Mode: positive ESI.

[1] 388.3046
69.034:5 [C4H5O+]|79.054:3|85.028:20 [C4H5O2+]|93.070:6 [C7H9+]|94.073:2|105.070:100 [C8H9+]|106.073:52|121.065:9 [C8H9O+]|122.068:4|388.305:11 [precursor]
Assignment: Ion formula probably C21H42NO5+. This scan alone may not settle the call. Confidence 0.67. It comes off at 6.3 min.

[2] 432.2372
69.033:7 [C4H5O+]|83.049:3|85.028:3|93.070:10 [C7H9+]|105.070:100 [C8H9+]|111.044:2|119.049:3|121.065:24 [C8H9O+]|129.054:2|147.065:3|267.123:4 [C14H19O5+]|387.179:8 [C22H27O6+ (loss of C2H7N)]
Assignment: Ion formula probably C24H34NO6+. Confidence 0.85. It comes off at 6.3 min.

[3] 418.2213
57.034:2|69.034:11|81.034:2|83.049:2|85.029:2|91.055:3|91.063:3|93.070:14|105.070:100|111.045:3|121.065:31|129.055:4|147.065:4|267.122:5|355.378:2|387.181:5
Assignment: Formula candidates: C23H32NO6+ 0.65. If C23H32NO6+: peaks explained: 387.181 C22H27O6+, 267.122 C14H19O5+, 121.065 C8H9O+, 105.070 C8H9+, 93.070 C7H9+, 69.034 C4H5O+. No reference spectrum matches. It comes off at 6.3 min.

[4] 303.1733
54.988:6|55.054:9 [C4H7+]|57.070:13 [C4H9+]|58.995:8 [C2H3S+]|67.054:9 [C5H7+]|69.070:21 [C5H9+]|81.070:10 [C6H9+]|83.085:8 [C6H11+]|84.044:7 [C4H6NO+]|86.990:8 [C3H3OS+]|87.026:11 [C4H7S+]|91.068:6|96.981:6|112.039:7 [C5H6NO2+]|116.017:24 [C4H6NOS+]|116.053:23 [C5H10NS+]|122.011:6|142.159:36 [C9H20N+]|157.106:7|162.022:9 [C5H8NO3S+]|183.121:8|200.146:59 [C11H22NS+]|200.165:44 [C11H22NO2+]|212.237:9|286.147:30 [C14H24NO3S+ (loss of NH3)]|303.173:100 [precursor]
Assignment: [M+H]+ of C14H26N2O3S; probably 2-[(2-octyl-1,3-thiazolidine-4-carbonyl)amino]acetic acid, CCCCCCCCC1NC(C(=O)NCC(=O)O)CS1 or a near isomer. Likely class: Carboxylic acids and derivatives. Confidence 0.71. It comes off at 6.3 min.
Chance of each structure for C14H26N2O3S [M+H]+: 2-[(2-octyl-1,3-thiazolidine-4-carbonyl)amino]acetic acid, CCCCCCCCC1NC(C(=O)NCC(=O)O)CS1 71%; not listed 29%

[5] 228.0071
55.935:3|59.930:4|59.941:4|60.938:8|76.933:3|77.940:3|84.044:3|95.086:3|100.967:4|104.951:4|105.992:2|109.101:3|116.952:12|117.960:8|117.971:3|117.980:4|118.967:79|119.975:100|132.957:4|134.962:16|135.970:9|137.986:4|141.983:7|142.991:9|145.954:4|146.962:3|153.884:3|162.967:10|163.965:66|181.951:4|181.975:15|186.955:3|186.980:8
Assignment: Reads as inorganic or metal-containing ion. Confidence 0.80. It comes off at 6.4 min.

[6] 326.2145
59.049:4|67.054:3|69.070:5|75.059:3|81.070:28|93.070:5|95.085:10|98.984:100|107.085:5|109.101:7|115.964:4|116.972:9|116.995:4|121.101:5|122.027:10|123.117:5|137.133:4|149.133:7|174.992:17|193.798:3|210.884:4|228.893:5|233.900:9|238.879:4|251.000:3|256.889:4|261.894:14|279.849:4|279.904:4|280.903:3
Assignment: Ion formula C18H32NO2S+; adduct and structure open. Much of the strong signal is not assigned to this ion. It comes off at 6.4 min.

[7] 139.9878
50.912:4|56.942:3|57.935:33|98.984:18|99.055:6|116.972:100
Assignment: Reads as inorganic or metal-containing ion. Confidence 0.80. It comes off at 6.4 min.

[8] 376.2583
57.070:37 [C4H9+]|125.071:4 [C6H9N2O+]|126.055:3 [C6H8NO2+]|191.118:1|208.144:1|209.128:9 [C11H17N2O2+]|210.113:1|218.129:4 [C12H16N3O+]|219.112:2 [C12H15N2O2+]|260.151:1|275.175:6 [C16H23N2O2+]|292.202:7 [C16H26N3O2+ (loss of C5H8O)]|293.185:7 [C16H25N2O3+ (loss of C5H9N)]|302.154:1|302.186:14 [C17H24N3O2+ (loss of C4H10O)]|358.248:2 [C21H32N3O2+ (loss of H2O)]|376.259:100 [precursor]
Assignment: Likely CC(C)(C)C(=O)Nc1cc(NC(=O)C(C)(C)C)cc(NC(=O)C(C)(C)C)c1 (C21H33N3O3, [M+H]+). Confidence 0.75. It comes off at 6.5 min.
Chance of each structure for C21H33N3O3 [M+H]+: CC(C)(C)C(=O)Nc1cc(NC(=O)C(C)(C)C)cc(NC(=O)C(C)(C)C)c1 75%; not listed 25%

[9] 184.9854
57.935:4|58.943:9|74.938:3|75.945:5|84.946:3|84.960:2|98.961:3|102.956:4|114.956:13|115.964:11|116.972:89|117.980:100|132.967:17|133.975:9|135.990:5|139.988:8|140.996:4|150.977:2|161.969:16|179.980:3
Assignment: Reads as inorganic or metal-containing ion. Confidence 0.80. It comes off at 6.5 min.

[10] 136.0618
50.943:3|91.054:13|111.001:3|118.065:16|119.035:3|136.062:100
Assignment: Ion formula probably C5H6N5+. It comes off at 6.6 min.

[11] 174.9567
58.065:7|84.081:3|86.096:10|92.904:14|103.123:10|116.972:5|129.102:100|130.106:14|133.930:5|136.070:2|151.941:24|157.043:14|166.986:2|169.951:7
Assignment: Reads as inorganic or metal-containing ion. This scan alone may not settle the call. Confidence 0.78. It comes off at 6.6 min.

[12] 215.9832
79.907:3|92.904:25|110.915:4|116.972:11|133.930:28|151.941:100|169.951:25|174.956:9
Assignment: Reads as inorganic or metal-containing ion. Confidence 0.80. It comes off at 6.6 min.

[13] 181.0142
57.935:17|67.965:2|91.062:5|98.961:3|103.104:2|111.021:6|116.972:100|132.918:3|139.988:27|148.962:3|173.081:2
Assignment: Reads as inorganic or metal-containing ion. Confidence 0.80. It comes off at 6.6 min.

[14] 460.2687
69.033:5 [C4H5O+]|107.085:14 [C8H11+]|119.085:100 [C9H11+]|129.054:2|135.080:21 [C9H11O+]|281.138:4|415.210:7 [C24H31O6+ (loss of C2H7N)]
Assignment: Ion formula probably C26H38NO6+. This scan alone may not settle the call. Confidence 0.70. It comes off at 6.7 min.

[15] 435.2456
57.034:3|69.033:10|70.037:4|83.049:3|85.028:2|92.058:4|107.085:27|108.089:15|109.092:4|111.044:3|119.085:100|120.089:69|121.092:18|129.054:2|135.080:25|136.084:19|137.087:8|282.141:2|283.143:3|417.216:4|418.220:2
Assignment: Low-mass fragments fit 135.080 C9H11O+, 119.085 C9H11+, 107.085 C8H11+, 69.033 C4H5O+. No formula scored well. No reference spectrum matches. It comes off at 6.7 min.

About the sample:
Source: Mus musculus
Instrument: Q Exactive
Extract: 70% methanol
Material: feces
Genotype: Baat knockout
Study: BAAT knockout mouse metabolome
